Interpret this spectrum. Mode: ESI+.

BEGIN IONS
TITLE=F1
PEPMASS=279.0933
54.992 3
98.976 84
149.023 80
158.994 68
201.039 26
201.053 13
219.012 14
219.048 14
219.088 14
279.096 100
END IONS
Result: Composition C18H16OP+; not identified further. A better scan would help confirm this. Some main peaks are unassigned, so the spectrum may be mixed. Retention 79 s.

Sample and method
Sample metadata: method: positive ion mode; material: lipid standards; run type: standard
Project: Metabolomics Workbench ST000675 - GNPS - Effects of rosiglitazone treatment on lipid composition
Keywords: Metabolomics Workbench, ST000675, MS analysis
